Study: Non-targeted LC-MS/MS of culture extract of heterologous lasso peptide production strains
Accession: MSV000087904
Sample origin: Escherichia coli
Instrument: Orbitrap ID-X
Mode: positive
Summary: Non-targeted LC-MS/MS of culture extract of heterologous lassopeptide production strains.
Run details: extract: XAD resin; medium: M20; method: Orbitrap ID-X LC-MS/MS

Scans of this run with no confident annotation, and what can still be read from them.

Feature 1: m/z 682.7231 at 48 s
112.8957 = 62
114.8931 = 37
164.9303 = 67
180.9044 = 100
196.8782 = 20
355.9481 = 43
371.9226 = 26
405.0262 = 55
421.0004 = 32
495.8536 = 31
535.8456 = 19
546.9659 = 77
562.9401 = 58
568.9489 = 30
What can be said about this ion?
Likely inorganic or metal-containing ion. (p = 0.80)

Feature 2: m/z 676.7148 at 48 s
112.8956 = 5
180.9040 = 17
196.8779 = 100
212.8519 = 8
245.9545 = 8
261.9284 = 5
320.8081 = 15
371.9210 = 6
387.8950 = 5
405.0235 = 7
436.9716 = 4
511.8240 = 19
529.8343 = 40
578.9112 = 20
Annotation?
Likely inorganic or metal-containing ion. (p = 0.65)

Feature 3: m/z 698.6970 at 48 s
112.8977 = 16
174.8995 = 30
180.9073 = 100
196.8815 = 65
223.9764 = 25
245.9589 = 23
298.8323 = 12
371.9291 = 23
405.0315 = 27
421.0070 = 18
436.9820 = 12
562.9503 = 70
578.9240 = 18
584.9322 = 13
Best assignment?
Likely inorganic or metal-containing ion. (p = 0.65)

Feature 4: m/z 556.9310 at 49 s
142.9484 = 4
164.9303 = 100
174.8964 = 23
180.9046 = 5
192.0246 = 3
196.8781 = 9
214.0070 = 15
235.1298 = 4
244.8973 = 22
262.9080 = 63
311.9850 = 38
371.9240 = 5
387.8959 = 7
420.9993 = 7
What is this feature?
Likely inorganic or metal-containing ion. (p = 0.80)

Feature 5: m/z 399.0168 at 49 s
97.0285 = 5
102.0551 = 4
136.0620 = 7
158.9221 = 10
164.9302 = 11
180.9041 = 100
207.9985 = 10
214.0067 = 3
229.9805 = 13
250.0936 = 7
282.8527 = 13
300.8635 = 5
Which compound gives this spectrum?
Likely inorganic or metal-containing ion. (p = 0.80)

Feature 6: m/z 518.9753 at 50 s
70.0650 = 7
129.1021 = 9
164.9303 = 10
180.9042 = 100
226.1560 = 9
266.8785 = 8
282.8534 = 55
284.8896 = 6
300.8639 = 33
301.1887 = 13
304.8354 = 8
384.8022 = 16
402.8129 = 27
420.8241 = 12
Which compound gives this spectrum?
Likely inorganic or metal-containing ion. (p = 0.65)

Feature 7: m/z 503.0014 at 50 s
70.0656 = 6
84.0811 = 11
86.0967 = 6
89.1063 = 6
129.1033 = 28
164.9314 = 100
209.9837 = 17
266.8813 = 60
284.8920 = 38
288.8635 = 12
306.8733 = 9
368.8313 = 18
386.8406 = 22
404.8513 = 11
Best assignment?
Likely inorganic or metal-containing ion. (p = 0.65)

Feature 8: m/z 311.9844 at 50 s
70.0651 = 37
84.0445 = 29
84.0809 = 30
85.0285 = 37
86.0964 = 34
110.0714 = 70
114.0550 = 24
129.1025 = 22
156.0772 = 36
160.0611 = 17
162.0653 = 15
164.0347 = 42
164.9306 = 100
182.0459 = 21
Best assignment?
Low-mass fragments fit 110.0714 C5H8N3+, 86.0964 C5H12N+, 85.0285 C4H5O2+, 84.0809 C5H10N+, 84.0445 C4H6NO+, 70.0651 C4H8N+. Often a marker: 110.0714 (histidine immonium), 86.0964 (leucine or isoleucine immonium), 84.0809 (lysine or pipecolate immonium); isomers are possible. No formula scored well. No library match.

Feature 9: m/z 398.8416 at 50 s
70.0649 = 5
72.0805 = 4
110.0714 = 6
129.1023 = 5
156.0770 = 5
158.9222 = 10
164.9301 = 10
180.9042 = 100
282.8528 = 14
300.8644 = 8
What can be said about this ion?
Likely inorganic or metal-containing ion. (p = 0.80)

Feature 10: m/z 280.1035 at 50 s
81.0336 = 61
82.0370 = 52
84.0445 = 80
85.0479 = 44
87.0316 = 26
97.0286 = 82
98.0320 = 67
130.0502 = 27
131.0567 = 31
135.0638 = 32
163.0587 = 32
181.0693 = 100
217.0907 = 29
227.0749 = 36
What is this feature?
Ion formula C10H18NO8+; adduct and structure open. A better scan would help confirm this.

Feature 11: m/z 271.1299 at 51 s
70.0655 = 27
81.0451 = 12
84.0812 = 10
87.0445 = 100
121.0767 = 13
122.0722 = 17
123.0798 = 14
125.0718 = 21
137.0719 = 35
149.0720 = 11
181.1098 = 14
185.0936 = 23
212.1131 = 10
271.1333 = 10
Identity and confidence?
Neutral losses: C6H10O4 to 125.0718. Low-mass fragments fit 121.0767 C7H9N2+, 87.0445 C4H7O2+, 84.0812 C5H10N+, 81.0451 C4H5N2+, 70.0655 C4H8N+. Often a marker: 70.0655 (proline immonium); isomers are possible. No formula scored well. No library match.

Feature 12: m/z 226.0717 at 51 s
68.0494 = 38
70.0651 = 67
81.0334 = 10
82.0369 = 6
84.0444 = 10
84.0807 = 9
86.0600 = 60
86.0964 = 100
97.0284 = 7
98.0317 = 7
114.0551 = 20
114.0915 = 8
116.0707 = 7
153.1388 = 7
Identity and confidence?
Ion formula C10H12NO5+; adduct and structure open. Likely class: Carboxylic acids and derivatives. A better scan would help confirm this. (p = 0.95).
Annotated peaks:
  114.0551: C5H8NO2+ (loss of C5H4O3)
  97.0284: C5H5O2+ (loss of C5H7NO3)
  86.0600: C4H8NO+ (loss of C6H4O4)
  84.0444: C4H6NO+ (loss of C6H6O4)
  81.0334: C5H5O+ (loss of C5H7NO4)
  70.0651: C4H8N+ (loss of C6H4O5)
  68.0494: C4H6N+ (loss of C6H6O5)

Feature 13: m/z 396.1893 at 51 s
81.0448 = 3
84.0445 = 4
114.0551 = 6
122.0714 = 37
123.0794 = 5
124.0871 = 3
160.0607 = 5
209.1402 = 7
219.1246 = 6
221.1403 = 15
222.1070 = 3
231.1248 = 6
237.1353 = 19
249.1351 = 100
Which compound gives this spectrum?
Low-mass fragments fit 160.0607 C6H10NO4+, 122.0714 C6H8N3+, 114.0551 C5H8NO2+. Candidate ion formulas, none certain: C17H26N5O6+ (94% of fragment height). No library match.

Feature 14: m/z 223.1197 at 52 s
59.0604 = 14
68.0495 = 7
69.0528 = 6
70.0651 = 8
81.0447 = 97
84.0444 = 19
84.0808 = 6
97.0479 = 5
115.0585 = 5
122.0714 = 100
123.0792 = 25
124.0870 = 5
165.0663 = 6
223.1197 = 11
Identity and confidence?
Likely formula C10H14N4O2 ([M+H]+, ion C10H15N4O2+). (p = 0.71).
Annotated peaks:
  223.1197: C10H15N4O2+ (precursor)
  165.0663: C8H9N2O2+ (loss of C2H6N2)
  124.0870: C6H10N3+ (loss of C4H5NO2)
  123.0792: C6H9N3+•
  122.0714: C6H8N3+ (loss of C4H7NO2)
  84.0808: C5H10N+ (loss of C5H5N3O2)
  84.0444: C4H6NO+ (loss of C6H9N3O)
  81.0447: C4H5N2+ (loss of C6H10N2O2)
  70.0651: C4H8N+ (loss of C6H7N3O2)
  68.0495: C4H6N+ (loss of C6H9N3O2)
  59.0604: C2H7N2+ (loss of C8H8N2O2)

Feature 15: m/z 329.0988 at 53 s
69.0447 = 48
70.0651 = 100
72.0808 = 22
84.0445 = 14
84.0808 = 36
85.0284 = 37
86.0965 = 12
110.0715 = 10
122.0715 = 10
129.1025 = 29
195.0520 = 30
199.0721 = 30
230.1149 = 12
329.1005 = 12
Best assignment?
Candidate ion formulas, none certain: C13H17N2O8+ (86% of fragment height). The first would be C13H16N2O8 as [M+H]+. If C13H17N2O8+: peaks explained: 199.0721 C8H11N2O4+, 129.1025 C6H13N2O+, 86.0965 C5H12N+, 85.0284 C4H5O2+, 84.0808 C5H10N+, 84.0445 C4H6NO+, 72.0808 C4H10N+, 70.0651 C4H8N+, 69.0447 C3H5N2+. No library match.

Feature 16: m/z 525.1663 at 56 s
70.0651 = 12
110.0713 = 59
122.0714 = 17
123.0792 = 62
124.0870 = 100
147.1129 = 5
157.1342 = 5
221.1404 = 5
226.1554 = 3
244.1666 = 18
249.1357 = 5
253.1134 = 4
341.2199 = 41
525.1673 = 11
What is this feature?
Low-mass fragments fit 124.0870 C6H10N3+, 122.0714 C6H8N3+, 110.0713 C5H8N3+, 70.0651 C4H8N+. Often a marker: 110.0713 (histidine immonium); isomers are possible. No formula scored well. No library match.

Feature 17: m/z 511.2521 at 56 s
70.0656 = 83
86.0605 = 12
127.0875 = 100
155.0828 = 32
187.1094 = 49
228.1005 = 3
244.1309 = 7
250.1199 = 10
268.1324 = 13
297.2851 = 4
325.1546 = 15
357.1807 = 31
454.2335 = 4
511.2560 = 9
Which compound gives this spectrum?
Tentatively CC(NC(=O)C1CCCN1C(=O)CNC(=O)C1CC(O)CN1C(=O)C1CCCN1C(=O)CN)C(=O)O or a related isomer (C22H34N6O8, [M+H]+). (p = 0.65).
Annotated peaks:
  511.2560: C22H35N6O8+ (precursor)
  357.1807: C20H25N2O4+ (loss of C2H10N4O4)
  325.1546: C19H21N2O3+ (loss of C3H14N4O5)
  127.0875: C6H11N2O+
  86.0605: C4H8NO+
  70.0656: C4H8N+
Chance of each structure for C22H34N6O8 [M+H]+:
  CC(NC(=O)C1CCCN1C(=O)CNC(=O)C1CC(O)CN1C(=O)C1CCCN1C(=O)CN)C(=O)O 0.65
  none of these 0.35

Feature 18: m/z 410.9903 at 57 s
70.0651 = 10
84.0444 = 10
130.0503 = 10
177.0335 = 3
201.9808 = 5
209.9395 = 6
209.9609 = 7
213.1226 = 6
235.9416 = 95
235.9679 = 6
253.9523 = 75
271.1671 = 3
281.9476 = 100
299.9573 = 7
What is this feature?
Likely inorganic or metal-containing ion. (p = 0.80)

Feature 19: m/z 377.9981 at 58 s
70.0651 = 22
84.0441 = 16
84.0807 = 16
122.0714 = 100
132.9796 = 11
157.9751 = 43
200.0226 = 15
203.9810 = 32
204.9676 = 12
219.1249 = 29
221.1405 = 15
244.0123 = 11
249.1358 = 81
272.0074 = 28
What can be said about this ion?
Low-mass fragments fit 122.0714 C6H8N3+, 84.0807 C5H10N+, 84.0441 C4H6NO+, 70.0651 C4H8N+. Often a marker: 84.0807 (lysine or pipecolate immonium), 84.0441 (glutamate or glutamine fragment), 70.0651 (proline immonium); isomers are possible. No formula scored well. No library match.

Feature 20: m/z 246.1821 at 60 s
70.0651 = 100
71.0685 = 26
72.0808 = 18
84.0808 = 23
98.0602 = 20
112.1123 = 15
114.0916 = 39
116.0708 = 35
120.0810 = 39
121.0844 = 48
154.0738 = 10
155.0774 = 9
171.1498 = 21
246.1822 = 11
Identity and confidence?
Best ion formula, uncertain: C11H24N3O3+. This ion alone may not settle the call. (p = 0.84).
Annotated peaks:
  246.1822: C11H24N3O3+ (precursor)
  171.1498: C9H19N2O+ (loss of C2H5NO2)
  120.0810: C8H10N+ (loss of C3H14N2O3)
  116.0708: C5H10NO2+ (loss of C6H14N2O)
  114.0916: C6H12NO+ (loss of C5H12N2O2)
  112.1123: C7H14N+ (loss of C4H10N2O3)
  98.0602: C5H8NO+ (loss of C6H16N2O2)
  84.0808: C5H10N+ (loss of C6H14N2O3)
  72.0808: C4H10N+ (loss of C7H14N2O3)
  70.0651: C4H8N+ (loss of C7H16N2O3)

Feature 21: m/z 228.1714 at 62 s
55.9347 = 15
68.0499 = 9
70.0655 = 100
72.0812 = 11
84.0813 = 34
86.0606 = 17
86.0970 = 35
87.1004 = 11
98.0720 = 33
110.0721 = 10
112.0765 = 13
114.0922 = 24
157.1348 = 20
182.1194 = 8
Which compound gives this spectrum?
Likely formula C11H21N3O2 ([M+H]+, ion C11H22N3O2+). A better scan would help confirm this. (p = 0.71).
Annotated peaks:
  114.0922: C6H12NO+ (loss of C5H10N2O)
  112.0765: C6H10NO+ (loss of C5H12N2O)
  110.0721: C5H8N3+ (loss of C6H14O2)
  98.0720: C4H8N3+ (loss of C7H14O2)
  86.0970: C5H12N+ (loss of C6H10N2O2)
  86.0606: C4H8NO+ (loss of C7H14N2O)
  84.0813: C5H10N+ (loss of C6H12N2O2)
  72.0812: C4H10N+ (loss of C7H12N2O2)
  70.0655: C4H8N+ (loss of C7H14N2O2)
  68.0499: C4H6N+ (loss of C7H16N2O2)

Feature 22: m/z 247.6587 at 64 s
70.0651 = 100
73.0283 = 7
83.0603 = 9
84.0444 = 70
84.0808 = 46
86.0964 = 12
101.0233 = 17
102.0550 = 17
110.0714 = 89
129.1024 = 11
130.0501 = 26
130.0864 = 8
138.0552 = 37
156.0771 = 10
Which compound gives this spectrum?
No formula scored well. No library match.

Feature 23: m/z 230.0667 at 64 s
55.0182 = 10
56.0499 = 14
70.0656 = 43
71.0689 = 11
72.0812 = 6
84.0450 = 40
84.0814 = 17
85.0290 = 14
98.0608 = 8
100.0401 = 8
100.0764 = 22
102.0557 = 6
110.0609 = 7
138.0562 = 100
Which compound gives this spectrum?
Ion formula C9H12NO6+; adduct and structure open. (p = 1.00).
Annotated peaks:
  110.0609: C6H8NO+ (loss of C3H4O5)
  102.0557: C4H8NO2+ (loss of C5H4O4)
  100.0764: C5H10NO+ (loss of C4H2O5)
  100.0401: C4H6NO2+ (loss of C5H6O4)
  98.0608: C5H8NO+ (loss of C4H4O5)
  85.0290: C4H5O2+ (loss of C5H7NO4)
  84.0814: C5H10N+ (loss of C4H2O6)
  84.0450: C4H6NO+ (loss of C5H6O5)
  70.0656: C4H8N+ (loss of C5H4O6)
  56.0499: C3H6N+ (loss of C6H6O6)
  55.0182: C3H3O+ (loss of C6H9NO5)

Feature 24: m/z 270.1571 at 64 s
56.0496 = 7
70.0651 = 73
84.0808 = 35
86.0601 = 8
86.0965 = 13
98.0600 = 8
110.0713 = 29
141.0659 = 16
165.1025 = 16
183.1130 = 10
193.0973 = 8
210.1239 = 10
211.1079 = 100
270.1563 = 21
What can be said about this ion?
Candidate ion formulas, none certain: C11H20N5O3+ (100% of fragment height). The first would be C11H19N5O3 as [M+H]+. If C11H20N5O3+: main product ions: 211.1079 C10H15N2O3+, 210.1239 C10H16N3O2+, 193.0973 C10H13N2O2+, 183.1130 C9H15N2O2+, 165.1025 C9H13N2O+, 141.0659 C6H9N2O2+, 110.0713 C5H8N3+, 98.0600 C5H8NO+, 86.0965 C5H12N+, 86.0601 C4H8NO+, 84.0808 C5H10N+, 70.0651 C4H8N+, 56.0496 C3H6N+. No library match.

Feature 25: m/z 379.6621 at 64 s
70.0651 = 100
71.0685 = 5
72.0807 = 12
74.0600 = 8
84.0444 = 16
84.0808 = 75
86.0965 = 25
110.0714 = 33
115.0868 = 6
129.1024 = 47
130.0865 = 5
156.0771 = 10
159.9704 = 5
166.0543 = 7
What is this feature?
Low-mass fragments fit 156.0771 C6H10N3O2+, 130.0865 C6H12NO2+, 129.1024 C6H13N2O+, 115.0868 C5H11N2O+, 110.0714 C5H8N3+, 86.0965 C5H12N+, 84.0808 C5H10N+, 84.0444 C4H6NO+, 74.0600 C3H8NO+, 72.0807 C4H10N+, 70.0651 C4H8N+. Often a marker: 110.0714 (histidine immonium), 86.0965 (leucine or isoleucine immonium), 84.0808 (lysine or pipecolate immonium); isomers are possible. No formula scored well. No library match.

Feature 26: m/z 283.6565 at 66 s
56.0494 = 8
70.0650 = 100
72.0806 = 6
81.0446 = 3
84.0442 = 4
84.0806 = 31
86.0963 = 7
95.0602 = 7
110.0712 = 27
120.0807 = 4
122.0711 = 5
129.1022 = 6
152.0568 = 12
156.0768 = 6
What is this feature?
Low-mass fragments fit 72.0806 C4H10N+, 70.0650 C4H8N+, 56.0494 C3H6N+. Often a marker: 70.0650 (proline immonium); isomers are possible. No formula scored well. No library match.

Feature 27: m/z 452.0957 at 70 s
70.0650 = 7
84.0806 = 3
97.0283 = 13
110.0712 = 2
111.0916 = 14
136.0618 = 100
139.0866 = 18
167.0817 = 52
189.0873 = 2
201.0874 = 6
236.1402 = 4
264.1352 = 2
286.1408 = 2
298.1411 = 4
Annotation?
Low-mass fragments fit 167.0817 C8H11N2O2+, 139.0866 C7H11N2O+, 136.0618 C5H6N5+, 111.0916 C6H11N2+, 97.0283 C5H5O2+, 70.0650 C4H8N+. Often a marker: 136.0618 (protonated adenine); isomers are possible. No formula scored well. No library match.

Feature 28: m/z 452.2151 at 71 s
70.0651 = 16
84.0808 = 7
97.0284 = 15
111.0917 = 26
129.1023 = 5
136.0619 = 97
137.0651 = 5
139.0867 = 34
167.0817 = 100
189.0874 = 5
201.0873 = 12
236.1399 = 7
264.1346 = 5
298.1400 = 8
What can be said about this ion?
Low-mass fragments fit 167.0817 C8H11N2O2+, 139.0867 C7H11N2O+, 136.0619 C5H6N5+, 129.1023 C6H13N2O+, 111.0917 C6H11N2+, 97.0284 C5H5O2+, 84.0808 C5H10N+, 70.0651 C4H8N+. Often a marker: 136.0619 (protonated adenine), 70.0651 (proline immonium); isomers are possible. Candidate ion formulas, none certain: C20H30N5O7+ (97% of fragment height). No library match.

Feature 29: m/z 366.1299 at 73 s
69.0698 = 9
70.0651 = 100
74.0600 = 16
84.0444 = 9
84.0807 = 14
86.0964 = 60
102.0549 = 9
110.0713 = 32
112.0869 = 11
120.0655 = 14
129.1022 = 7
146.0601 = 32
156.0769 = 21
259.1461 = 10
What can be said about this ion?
Candidate ion formulas, none certain: C16H20N3O7+ (87% of fragment height). The first would be C16H19N3O7 as [M+H]+. If C16H20N3O7+: fragments: 156.0769 C6H10N3O2+, 146.0601 C9H8NO+, 129.1022 C6H13N2O+, 120.0655 C4H10NO3+, 112.0869 C5H10N3+, 110.0713 C5H8N3+, 102.0549 C4H8NO2+, 86.0964 C5H12N+, 84.0807 C5H10N+, 84.0444 C4H6NO+, 74.0600 C3H8NO+, 70.0651 C4H8N+, 69.0698 C5H9+. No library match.
